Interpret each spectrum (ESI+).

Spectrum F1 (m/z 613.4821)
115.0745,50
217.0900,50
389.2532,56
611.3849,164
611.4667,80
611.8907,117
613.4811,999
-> Ion formula probably C39H65O5+. This scan alone may not settle the call. tR 669 s.

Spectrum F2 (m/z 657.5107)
317.2101,188 (C18H30NaO3+)
318.2113,28
319.2193,23
341.3077,30 (C21H41O3+)
373.2378,88 (C21H34NaO4+)
374.2379,23
655.4888,16
657.5078,999 (C39H70NaO6+ precursor)
-> Ion C39H70NaO6+, likely [M+Na]+ of C39H70O6; structure open. tR 680 s.

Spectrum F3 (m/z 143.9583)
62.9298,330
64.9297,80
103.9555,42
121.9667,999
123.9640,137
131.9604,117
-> Reads as inorganic or metal-containing ion. tR 695 s.

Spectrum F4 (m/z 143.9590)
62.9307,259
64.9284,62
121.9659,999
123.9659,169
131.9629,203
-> Reads as inorganic or metal-containing ion. tR 696 s.

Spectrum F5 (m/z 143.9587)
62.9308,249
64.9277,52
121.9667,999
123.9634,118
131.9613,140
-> Reads as inorganic or metal-containing ion. tR 698 s.

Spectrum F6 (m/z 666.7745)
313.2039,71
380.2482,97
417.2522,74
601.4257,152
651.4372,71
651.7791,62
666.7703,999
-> Reads as inorganic or metal-containing ion. This scan alone may not settle the call. tR 701 s.

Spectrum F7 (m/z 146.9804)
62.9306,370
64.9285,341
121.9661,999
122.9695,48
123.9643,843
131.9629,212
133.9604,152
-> Reads as inorganic or metal-containing ion. tR 710 s.

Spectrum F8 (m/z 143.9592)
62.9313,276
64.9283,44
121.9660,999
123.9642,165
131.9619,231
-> Reads as inorganic or metal-containing ion. tR 713 s.

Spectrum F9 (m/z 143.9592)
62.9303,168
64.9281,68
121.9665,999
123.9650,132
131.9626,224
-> Reads as inorganic or metal-containing ion. tR 714 s.

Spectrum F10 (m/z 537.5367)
281.2950,152 (C18H37N2+)
282.2798,999 (C18H36NO+)
283.2827,242
299.3062,225 (C18H39N2O+)
300.3080,55
535.3272,70
-> [M+H]+ of C34H68N2O2; a weak lead is N-[2-(hexadecanoylamino)ethyl]hexadecanamide, CCCCCCCCCCCCCCCC(=O)NCCNC(=O)CCCCCCCCCCCCCCC or something close to it. tR 717 s.
Structure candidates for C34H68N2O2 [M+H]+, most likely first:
  N-[2-(hexadecanoylamino)ethyl]hexadecanamide, CCCCCCCCCCCCCCCC(=O)NCCNC(=O)CCCCCCCCCCCCCCC: 0.68
  none of these: 0.32

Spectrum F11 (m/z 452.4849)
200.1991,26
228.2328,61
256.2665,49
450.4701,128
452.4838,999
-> Ion C30H62NO+, likely [M+H]+ of C30H61NO; structure open. tR 727 s.

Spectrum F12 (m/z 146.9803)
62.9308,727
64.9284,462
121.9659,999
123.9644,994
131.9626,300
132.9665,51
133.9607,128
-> Reads as inorganic or metal-containing ion. tR 740 s.

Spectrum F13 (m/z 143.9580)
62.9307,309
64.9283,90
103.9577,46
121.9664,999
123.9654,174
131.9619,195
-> Reads as inorganic or metal-containing ion. tR 745 s.

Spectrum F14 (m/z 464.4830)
200.2356,32
240.2327,149 (C15H30NO+)
461.4850,38
462.4407,34
464.4834,999 (C31H62NO+ precursor)
-> Ion formula probably C31H62NO+. tR 753 s.
Structure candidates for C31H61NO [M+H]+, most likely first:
  N-tridecyloctadec-9-enamide, CCCCCCCCC=CCCCCCCCC(=O)NCCCCCCCCCCCCC: 0.22
  none of these: 0.78

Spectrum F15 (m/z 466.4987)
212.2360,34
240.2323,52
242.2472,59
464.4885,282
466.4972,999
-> Ion formula probably C31H64NO+. This scan alone may not settle the call. tR 758 s.

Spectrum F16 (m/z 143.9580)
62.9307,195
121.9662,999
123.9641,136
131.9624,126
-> Reads as inorganic or metal-containing ion. tR 761 s.

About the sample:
Source given for the study: food metagenome
Mass spectrometer: maXis
Extract: ethanol-water
Material: food
Method: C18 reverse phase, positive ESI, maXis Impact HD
Project: GFOP - Food - Plate1-26;28
